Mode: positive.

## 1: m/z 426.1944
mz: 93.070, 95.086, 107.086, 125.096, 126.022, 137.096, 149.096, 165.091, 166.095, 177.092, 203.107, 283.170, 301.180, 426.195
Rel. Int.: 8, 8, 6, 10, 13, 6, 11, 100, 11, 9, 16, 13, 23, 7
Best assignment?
Likely formula C21H31NO6S ([M+H]+, ion C21H32NO6S+). Estimated probability 0.80. Eluted at 3.5 min.
Annotated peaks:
m/z 93.070 C7H9+
m/z 95.086 C7H11+
m/z 107.086 C8H11+
m/z 125.096 C8H13O+
m/z 126.022 C2H8NO3S+
m/z 137.096 C9H13O+
m/z 149.096 C10H13O+
m/z 165.091 C10H13O2+
m/z 177.092 C11H13O2+
m/z 203.107 C13H15O2+
m/z 283.170 C19H23O2+
m/z 301.180 C19H25O3+
m/z 426.195 precursor

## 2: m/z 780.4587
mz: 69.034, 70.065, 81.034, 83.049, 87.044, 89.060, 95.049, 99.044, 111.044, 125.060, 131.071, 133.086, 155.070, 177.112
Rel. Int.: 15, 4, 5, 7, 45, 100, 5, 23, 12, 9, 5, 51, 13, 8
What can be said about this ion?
Fragments with one fitting formula: 155.070 C8H11O3+, 133.086 C6H13O3+, 131.071 C6H11O3+, 125.060 C7H9O2+, 111.044 C6H7O2+, 99.044 C5H7O2+, 95.049 C6H7O+, 89.060 C4H9O2+, 87.044 C4H7O2+, 83.049 C5H7O+, 81.034 C5H5O+, 69.034 C4H5O+. Commonly read as 133.086 (polyethylene glycol unit), 89.060 (polyethylene glycol unit), though other structures fit. Formula: undetermined. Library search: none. Eluted at 2.9 min.

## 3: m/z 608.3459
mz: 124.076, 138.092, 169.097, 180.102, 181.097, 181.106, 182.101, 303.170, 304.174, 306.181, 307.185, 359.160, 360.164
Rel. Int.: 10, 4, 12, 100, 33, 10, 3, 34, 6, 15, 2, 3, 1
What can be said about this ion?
Fragments with one fitting formula: 169.097 C8H13N2O2+, 124.076 C7H10NO+. Formula: undetermined. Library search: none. Eluted at 3.3 min.

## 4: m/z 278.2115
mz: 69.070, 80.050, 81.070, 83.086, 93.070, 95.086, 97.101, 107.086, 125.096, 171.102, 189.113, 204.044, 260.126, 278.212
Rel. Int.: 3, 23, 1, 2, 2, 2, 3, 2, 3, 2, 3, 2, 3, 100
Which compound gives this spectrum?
[M]+ of C17H28NO2; a weak lead is 12-pyridin-1-ium-1-yldodecanoic acid, O=C(O)CCCCCCCCCCC[n+]1ccccc1 or something close to it. Estimated probability 0.51. Eluted at 3.4 min.
Annotated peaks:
m/z 69.070 C5H9+
m/z 80.050 C5H6N+
m/z 81.070 C6H9+
m/z 83.086 C6H11+
m/z 93.070 C7H9+
m/z 95.086 C7H11+
m/z 97.101 C7H13+
m/z 107.086 C8H11+
m/z 125.096 C8H13O+
m/z 278.212 precursor
Ranked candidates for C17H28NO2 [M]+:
40% 12-pyridin-1-ium-1-yldodecanoic acid, O=C(O)CCCCCCCCCCC[n+]1ccccc1
60% something else

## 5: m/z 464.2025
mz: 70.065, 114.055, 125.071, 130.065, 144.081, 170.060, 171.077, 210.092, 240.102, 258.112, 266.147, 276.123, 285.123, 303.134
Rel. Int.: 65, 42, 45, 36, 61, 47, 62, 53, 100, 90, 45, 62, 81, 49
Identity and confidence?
Likely formula C22H29N3O8 ([M+H]+, ion C22H30N3O8+). Estimated probability 0.88. Eluted at 2.5 min.
Annotated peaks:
m/z 70.065 C4H8N+
m/z 114.055 C5H8NO2+
m/z 125.071 C6H9N2O+
m/z 130.065 C9H8N+
m/z 144.081 C10H10N+
m/z 170.060 C11H8NO+
m/z 171.077 C7H11N2O3+
m/z 210.092 C14H12NO+
m/z 240.102 C15H14NO2+
m/z 258.112 C15H16NO3+
m/z 276.123 C15H18NO4+
m/z 285.123 C16H17N2O3+
m/z 303.134 C16H19N2O4+
Ranked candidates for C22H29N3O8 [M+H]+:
8% O=C(CNC(Cc1c[nH]c2ccccc12)C(=O)N1CCCC1C(=O)O)C(O)C(O)C(O)CO (in silico)
3% NC(Cc1cn(C2OC(CO)C(O)C(O)C2O)c2ccccc12)C(=O)N1CCCC1C(=O)O (in silico)
89% something else

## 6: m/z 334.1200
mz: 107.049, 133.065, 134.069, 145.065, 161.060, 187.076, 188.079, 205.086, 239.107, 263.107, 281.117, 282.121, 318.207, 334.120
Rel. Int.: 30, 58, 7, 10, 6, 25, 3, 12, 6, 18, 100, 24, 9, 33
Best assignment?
Tentative formulas, best first: C17H21NO4P+, score 0.87. Top candidate: [M+H]+ of C17H20NO4P. Assuming C17H21NO4P+: assigned ions: 145.065 C10H9O+, 133.065 C9H9O+, 107.049 C7H7O+. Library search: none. Eluted at 3.0 min.

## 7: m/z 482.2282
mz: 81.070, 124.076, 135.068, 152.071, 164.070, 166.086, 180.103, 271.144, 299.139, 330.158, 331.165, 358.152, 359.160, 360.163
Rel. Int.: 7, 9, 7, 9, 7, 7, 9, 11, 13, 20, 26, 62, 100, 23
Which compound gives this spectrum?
Likely formula C26H31N3O6 ([M+H]+, ion C26H32N3O6+). Likely class: Tetrapyrroles and derivatives. Estimated probability 0.77. Eluted at 3.6 min.
Annotated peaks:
m/z 81.070 C6H9+
m/z 124.076 C7H10NO+
m/z 152.071 C8H10NO2+
m/z 164.070 C9H10NO2+
m/z 166.086 C9H12NO2+
m/z 180.103 C10H14NO2+
m/z 271.144 C16H19N2O2+
m/z 299.139 C17H19N2O3+
m/z 330.158 C18H22N2O4+•
m/z 331.165 C18H23N2O4+
m/z 358.152 C19H22N2O5+•
m/z 359.160 C19H23N2O5+

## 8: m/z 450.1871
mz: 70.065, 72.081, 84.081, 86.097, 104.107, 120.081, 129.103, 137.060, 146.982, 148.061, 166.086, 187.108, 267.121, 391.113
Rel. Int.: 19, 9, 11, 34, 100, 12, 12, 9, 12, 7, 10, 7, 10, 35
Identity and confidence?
A weak lead: LPC 9:1;O2, C17H34NO9P, [M+Na]+. Estimated probability 0.50. Eluted at 2.6 min.
Annotated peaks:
m/z 70.065 C4H8N+
m/z 72.081 C4H10N+
m/z 84.081 C5H10N+
m/z 86.097 C5H12N+
m/z 104.107 C5H14NO+
m/z 120.081 C8H10N+
m/z 137.060 C8H9O2+
m/z 146.982 C2H5NaO4P+
m/z 148.061 C5H10NO4+
m/z 166.086 C9H12NO2+
m/z 267.121 C12H20NaO5+
m/z 391.113 C14H25NaO9P+ (C3H9N lost)

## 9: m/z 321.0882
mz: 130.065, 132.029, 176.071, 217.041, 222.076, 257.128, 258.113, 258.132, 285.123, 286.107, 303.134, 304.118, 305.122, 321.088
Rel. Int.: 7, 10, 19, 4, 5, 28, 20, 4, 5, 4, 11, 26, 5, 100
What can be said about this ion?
Fragments with one fitting formula: 130.065 C9H8N+. Commonly read as 130.065 (indole methylene), though other structures fit. Formula: undetermined. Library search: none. Eluted at 3.1 min.

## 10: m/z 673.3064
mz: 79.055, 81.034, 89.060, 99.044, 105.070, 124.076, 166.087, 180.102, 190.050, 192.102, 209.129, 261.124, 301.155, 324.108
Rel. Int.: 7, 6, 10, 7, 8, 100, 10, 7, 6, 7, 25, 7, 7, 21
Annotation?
Fragments with one fitting formula: 166.087 C9H12NO2+, 124.076 C7H10NO+, 105.070 C8H9+, 99.044 C5H7O2+, 89.060 C4H9O2+, 81.034 C5H5O+, 79.055 C6H7+. Formula: undetermined. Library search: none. Eluted at 3.5 min.

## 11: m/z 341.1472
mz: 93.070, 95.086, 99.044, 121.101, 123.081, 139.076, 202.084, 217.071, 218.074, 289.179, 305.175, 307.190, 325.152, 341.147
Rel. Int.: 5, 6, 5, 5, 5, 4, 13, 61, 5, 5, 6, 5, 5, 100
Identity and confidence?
Likely formula C17H22N2O4 ([M+Na]+, ion C17H22N2NaO4+). Another ion of the same compound would help confirm this. Estimated probability 0.71. Eluted at 3.3 min.
Annotated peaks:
m/z 93.070 C7H9+
m/z 95.086 C7H11+
m/z 99.044 C5H7O2+
m/z 121.101 C9H13+
m/z 123.081 C8H11O+
m/z 139.076 C8H11O2+
m/z 202.084 C10H13NNaO2+
m/z 217.071 C10H12NNaO3+•
m/z 341.147 precursor

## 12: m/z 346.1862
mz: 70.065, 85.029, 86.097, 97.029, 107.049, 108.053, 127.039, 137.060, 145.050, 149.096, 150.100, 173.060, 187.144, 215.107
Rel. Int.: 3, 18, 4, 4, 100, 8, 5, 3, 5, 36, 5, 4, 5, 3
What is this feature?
[M+NH4]+ of C16H24O7; a weak lead is Rhododendrin, CC(CCc1ccc(O)cc1)OC1OC(CO)C(O)C(O)C1O or something close to it. Estimated probability 0.69. Eluted at 2.5 min.
Annotated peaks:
m/z 85.029 C4H5O2+
m/z 107.049 C7H7O+
m/z 127.039 C6H7O3+
m/z 145.050 C6H9O4+
m/z 149.096 C10H13O+
m/z 173.060 C11H9O2+
Ranked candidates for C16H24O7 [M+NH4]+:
69% Rhododendrin, CC(CCc1ccc(O)cc1)OC1OC(CO)C(O)C(O)C1O
6% CC(O)CCc1ccc(OC2OC(CO)C(O)C(O)C2O)cc1
25% something else

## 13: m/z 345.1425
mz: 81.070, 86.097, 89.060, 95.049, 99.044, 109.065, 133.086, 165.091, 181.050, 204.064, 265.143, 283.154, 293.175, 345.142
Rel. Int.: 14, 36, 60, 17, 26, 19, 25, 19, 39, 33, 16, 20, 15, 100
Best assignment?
Fragments with one fitting formula: 133.086 C6H13O3+, 109.065 C7H9O+, 99.044 C5H7O2+, 95.049 C6H7O+, 89.060 C4H9O2+, 86.097 C5H12N+, 81.070 C6H9+. Commonly read as 133.086 (polyethylene glycol unit), 89.060 (polyethylene glycol unit), 86.097 (leucine or isoleucine immonium), though other structures fit. Tentative formulas, best first: C16H22N2NaO5+, score 0.27. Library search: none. Eluted at 2.7 min.

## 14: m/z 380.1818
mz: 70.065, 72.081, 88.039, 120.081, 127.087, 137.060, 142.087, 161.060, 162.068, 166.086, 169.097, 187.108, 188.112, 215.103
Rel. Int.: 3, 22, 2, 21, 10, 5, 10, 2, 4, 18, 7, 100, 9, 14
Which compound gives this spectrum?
[M+H]+ of C18H25N3O6; a weak lead is Asp-Val-Phe, CC(C)C(NC(=O)C(N)CC(=O)O)C(=O)NC(Cc1ccccc1)C(=O)O or something close to it. Estimated probability 0.67. Eluted at 2.5 min.
Annotated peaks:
m/z 72.081 C4H10N+
m/z 120.081 C8H10N+
m/z 127.087 C6H11N2O+
m/z 137.060 C8H9O2+
m/z 142.087 C7H12NO2+
m/z 166.086 C9H12NO2+
m/z 169.097 C8H13N2O2+
m/z 187.108 C8H15N2O3+
m/z 215.103 C9H15N2O4+
Ranked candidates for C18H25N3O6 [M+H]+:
67% Asp-Val-Phe, CC(C)C(NC(=O)C(N)CC(=O)O)C(=O)NC(Cc1ccccc1)C(=O)O
33% something else

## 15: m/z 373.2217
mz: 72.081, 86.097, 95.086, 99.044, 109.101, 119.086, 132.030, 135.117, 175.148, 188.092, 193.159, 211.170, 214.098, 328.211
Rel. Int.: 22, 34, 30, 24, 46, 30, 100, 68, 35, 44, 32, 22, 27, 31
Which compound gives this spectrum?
Neutral losses: C6H10O5 to 211.170, C6H12O6 to 193.159. Fragments with one fitting formula: 135.117 C10H15+, 119.086 C9H11+, 109.101 C8H13+, 99.044 C5H7O2+, 95.086 C7H11+, 86.097 C5H12N+, 72.081 C4H10N+. Commonly read as 86.097 (leucine or isoleucine immonium), though other structures fit. Formula: undetermined. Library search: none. Eluted at 3.0 min.

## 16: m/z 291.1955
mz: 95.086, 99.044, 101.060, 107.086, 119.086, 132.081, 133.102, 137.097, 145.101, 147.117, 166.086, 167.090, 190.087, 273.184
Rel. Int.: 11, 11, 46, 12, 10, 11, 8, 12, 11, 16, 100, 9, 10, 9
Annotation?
Likely formula C18H26O3 ([M+H]+, ion C18H27O3+). Estimated probability 0.92. Eluted at 3.4 min.
Annotated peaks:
m/z 95.086 C7H11+
m/z 99.044 C5H7O2+
m/z 101.060 C5H9O2+
m/z 107.086 C8H11+
m/z 119.086 C9H11+
m/z 133.102 C10H13+
m/z 137.097 C9H13O+
m/z 145.101 C11H13+
m/z 147.117 C11H15+

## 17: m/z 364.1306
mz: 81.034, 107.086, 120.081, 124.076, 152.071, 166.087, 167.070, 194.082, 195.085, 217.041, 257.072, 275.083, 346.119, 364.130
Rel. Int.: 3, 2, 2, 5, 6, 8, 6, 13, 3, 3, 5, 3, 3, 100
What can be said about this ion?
Fragments with one fitting formula: 152.071 C8H10NO2+, 124.076 C7H10NO+, 120.081 C8H10N+, 107.086 C8H11+, 81.034 C5H5O+. Commonly read as 120.081 (phenylalanine immonium), though other structures fit. Tentative formulas, best first: C15H23N3NaO4S+, score 0.12. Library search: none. Eluted at 2.7 min.

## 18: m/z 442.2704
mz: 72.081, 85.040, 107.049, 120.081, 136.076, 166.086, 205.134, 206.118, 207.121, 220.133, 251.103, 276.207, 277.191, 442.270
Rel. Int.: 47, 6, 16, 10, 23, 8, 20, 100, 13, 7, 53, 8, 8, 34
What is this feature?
Likely formula C25H35N3O4 ([M+H]+, ion C25H36N3O4+). Estimated probability 0.81. Eluted at 2.6 min.
Annotated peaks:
m/z 72.081 C4H10N+
m/z 85.040 C3H5N2O+
m/z 107.049 C7H7O+
m/z 120.081 C8H10N+
m/z 136.076 C8H10NO+
m/z 166.086 C9H12NO2+
m/z 205.134 C12H17N2O+
m/z 206.118 C12H16NO2+
m/z 220.133 C13H18NO2+
m/z 251.103 C12H15N2O4+
m/z 276.207 C16H26N3O+
m/z 277.191 C16H25N2O2+
m/z 442.270 precursor
Ranked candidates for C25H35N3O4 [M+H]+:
9% NCCCCN(CCCNC(=O)CCc1ccc(O)cc1)C(=O)CCc1ccc(O)cc1 (in silico)
5% O=C(CCc1ccc(O)cc1)NCCCCNCCCNC(=O)CCc1ccc(O)cc1 (in silico)
86% something else

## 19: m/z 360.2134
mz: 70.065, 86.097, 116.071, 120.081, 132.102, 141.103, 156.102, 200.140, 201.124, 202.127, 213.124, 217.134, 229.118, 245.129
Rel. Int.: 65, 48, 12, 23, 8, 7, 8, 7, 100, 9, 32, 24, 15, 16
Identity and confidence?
[M+H]+ of C16H29N3O6; a weak lead is Asp-Ile-Ile, CCC(C)C(NC(=O)C(NC(=O)C(N)CC(=O)O)C(C)CC)C(=O)O or something close to it. Estimated probability 0.50. Eluted at 2.6 min.
Annotated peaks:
m/z 70.065 C4H8N+
m/z 86.097 C5H12N+
m/z 116.071 C5H10NO2+
m/z 120.081 C8H10N+
m/z 132.102 C6H14NO2+
m/z 141.103 C7H13N2O+
m/z 156.102 C8H14NO2+
m/z 200.140 C9H18N3O2+
m/z 201.124 C9H17N2O3+
m/z 213.124 C10H17N2O3+
m/z 217.134 C13H17N2O+
m/z 229.118 C10H17N2O4+
m/z 245.129 C14H17N2O2+

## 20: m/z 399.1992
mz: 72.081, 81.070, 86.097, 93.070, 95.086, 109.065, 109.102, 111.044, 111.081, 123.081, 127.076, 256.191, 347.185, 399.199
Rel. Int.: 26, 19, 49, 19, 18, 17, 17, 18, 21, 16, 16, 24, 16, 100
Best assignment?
Fragments with one fitting formula: 127.076 C7H11O2+, 123.081 C8H11O+, 111.081 C7H11O+, 111.044 C6H7O2+, 109.102 C8H13+, 109.065 C7H9O+, 95.086 C7H11+, 93.070 C7H9+, 86.097 C5H12N+, 81.070 C6H9+, 72.081 C4H10N+. Commonly read as 86.097 (leucine or isoleucine immonium), though other structures fit. Formula: undetermined. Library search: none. Eluted at 3.5 min.

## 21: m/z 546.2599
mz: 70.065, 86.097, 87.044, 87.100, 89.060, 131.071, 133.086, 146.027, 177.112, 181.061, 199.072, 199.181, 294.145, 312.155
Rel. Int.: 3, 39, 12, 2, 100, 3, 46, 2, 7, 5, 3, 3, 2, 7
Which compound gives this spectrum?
Fragments with one fitting formula: 133.086 C6H13O3+, 89.060 C4H9O2+, 87.044 C4H7O2+, 86.097 C5H12N+. Commonly read as 133.086 (polyethylene glycol unit), 89.060 (polyethylene glycol unit), 86.097 (leucine or isoleucine immonium), though other structures fit. Formula: undetermined. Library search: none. Eluted at 2.7 min.

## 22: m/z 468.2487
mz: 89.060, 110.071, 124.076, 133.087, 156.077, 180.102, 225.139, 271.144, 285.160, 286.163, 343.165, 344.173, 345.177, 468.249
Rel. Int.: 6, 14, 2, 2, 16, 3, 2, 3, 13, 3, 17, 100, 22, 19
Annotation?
Tentative composition C26H34N3O5+. This scan alone may not settle the call. Estimated probability 0.76. Eluted at 3.2 min.
Annotated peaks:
m/z 110.071 C5H8N3+
m/z 156.077 C6H10N3O2+
m/z 285.160 C17H21N2O2+
m/z 343.165 C19H23N2O4+
m/z 344.173 C19H24N2O4+•
m/z 468.249 precursor

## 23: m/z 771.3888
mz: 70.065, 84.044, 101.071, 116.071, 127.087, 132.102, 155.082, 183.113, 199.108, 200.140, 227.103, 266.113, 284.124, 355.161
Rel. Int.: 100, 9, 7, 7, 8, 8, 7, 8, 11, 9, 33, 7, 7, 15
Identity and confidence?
Fragments with one fitting formula: 155.082 C7H11N2O2+, 132.102 C6H14NO2+, 127.087 C6H11N2O+, 116.071 C5H10NO2+, 101.071 C4H9N2O+, 84.044 C4H6NO+, 70.065 C4H8N+. Commonly read as 70.065 (proline immonium), though other structures fit. Formula: undetermined. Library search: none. Eluted at 2.6 min.

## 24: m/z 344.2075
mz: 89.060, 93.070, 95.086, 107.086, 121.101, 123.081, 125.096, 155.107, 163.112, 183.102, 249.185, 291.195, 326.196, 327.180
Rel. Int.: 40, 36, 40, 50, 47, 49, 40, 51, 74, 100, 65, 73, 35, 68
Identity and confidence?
Tentative composition C17H30NO6+. Estimated probability 0.76. Eluted at 3.6 min.
Annotated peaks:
m/z 89.060 C4H9O2+
m/z 93.070 C7H9+
m/z 95.086 C7H11+
m/z 107.086 C8H11+
m/z 121.101 C9H13+
m/z 123.081 C8H11O+
m/z 125.096 C8H13O+
m/z 155.107 C9H15O2+
m/z 163.112 C11H15O+
m/z 183.102 C10H15O3+
m/z 249.185 C16H25O2+ (CH5NO4 lost)
m/z 326.196 C17H28NO5+ (H2O lost)
m/z 327.180 C17H27O6+ (NH3 lost)

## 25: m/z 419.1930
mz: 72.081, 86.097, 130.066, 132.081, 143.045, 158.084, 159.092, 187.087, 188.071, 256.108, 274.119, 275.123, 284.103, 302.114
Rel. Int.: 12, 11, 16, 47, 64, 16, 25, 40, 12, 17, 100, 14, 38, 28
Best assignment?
[M+H]+ of C20H26N4O6; a weak lead is CC(C)C(NC(=O)C(Cc1c[nH]c2ccccc12)NC(=O)C(N)CC(=O)O)C(=O)O or something close to it. Estimated probability 0.56. Eluted at 2.7 min.
Annotated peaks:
m/z 72.081 C4H10N+
m/z 86.097 C5H12N+
m/z 130.066 C9H8N+
m/z 132.081 C9H10N+
m/z 143.045 C5H7N2O3+
m/z 158.084 C10H10N2+•
m/z 159.092 C10H11N2+
m/z 187.087 C11H11N2O+
m/z 188.071 C11H10NO2+
m/z 256.108 C14H14N3O2+
m/z 274.119 C14H16N3O3+
m/z 284.103 C15H14N3O3+
m/z 302.114 C15H16N3O4+
Ranked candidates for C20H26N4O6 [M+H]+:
56% CC(C)C(NC(=O)C(Cc1c[nH]c2ccccc12)NC(=O)C(N)CC(=O)O)C(=O)O
44% something else

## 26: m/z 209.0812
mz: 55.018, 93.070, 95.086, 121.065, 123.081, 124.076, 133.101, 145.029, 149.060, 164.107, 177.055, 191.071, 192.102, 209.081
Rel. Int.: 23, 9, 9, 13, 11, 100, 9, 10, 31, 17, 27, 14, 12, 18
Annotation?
Ion formula C11H13O4+; adduct and structure open. Eluted at 3.0 min.

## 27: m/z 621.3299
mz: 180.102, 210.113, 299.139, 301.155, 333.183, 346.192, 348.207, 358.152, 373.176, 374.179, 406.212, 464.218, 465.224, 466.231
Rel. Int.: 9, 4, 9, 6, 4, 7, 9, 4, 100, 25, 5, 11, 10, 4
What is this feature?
Tentative composition C34H45N4O7+. Estimated probability 0.74. Eluted at 3.4 min.
Annotated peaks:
m/z 180.102 C10H14NO2+
m/z 299.139 C17H19N2O3+
m/z 301.155 C17H21N2O3+
m/z 346.192 C22H24N3O+
m/z 348.207 C22H26N3O+
m/z 373.176 C20H25N2O5+
m/z 406.212 C24H28N3O3+
m/z 464.218 C26H30N3O5+

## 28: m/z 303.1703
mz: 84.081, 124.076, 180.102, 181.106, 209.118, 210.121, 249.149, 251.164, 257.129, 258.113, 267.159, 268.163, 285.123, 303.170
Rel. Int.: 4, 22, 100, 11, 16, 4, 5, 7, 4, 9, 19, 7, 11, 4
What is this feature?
Tentative composition C17H23N2O3+. The call may need more than this one scan. Estimated probability 0.60. Eluted at 3.0 min.
Annotated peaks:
m/z 84.081 C5H10N+
m/z 124.076 C7H10NO+
m/z 180.102 C10H14NO2+
m/z 209.118 C12H17O3+ (C5H6N2 lost)
m/z 249.149 C15H21O3+ (C2H2N2 lost)
m/z 258.113 C15H16NO3+ (C2H7N lost)
m/z 303.170 precursor

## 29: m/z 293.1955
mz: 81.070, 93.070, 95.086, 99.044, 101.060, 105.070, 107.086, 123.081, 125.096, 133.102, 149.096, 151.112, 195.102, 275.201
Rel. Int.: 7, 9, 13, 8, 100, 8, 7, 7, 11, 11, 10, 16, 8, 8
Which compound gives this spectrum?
Tentative composition C14H29O6+. Estimated probability 0.55. Eluted at 3.4 min.
Annotated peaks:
m/z 81.070 C6H9+
m/z 93.070 C7H9+
m/z 95.086 C7H11+
m/z 99.044 C5H7O2+
m/z 101.060 C5H9O2+
m/z 105.070 C8H9+
m/z 107.086 C8H11+
m/z 123.081 C8H11O+
m/z 125.096 C8H13O+
m/z 133.102 C10H13+
m/z 149.096 C10H13O+
m/z 151.112 C10H15O+
m/z 195.102 C11H15O3+ (C3H14O3 lost)

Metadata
Organism: Homo sapiens
Acquired on: Q Exactive
Study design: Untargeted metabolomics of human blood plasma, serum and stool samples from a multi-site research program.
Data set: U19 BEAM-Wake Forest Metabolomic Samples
Keywords: Serum, Plasma, Fecal
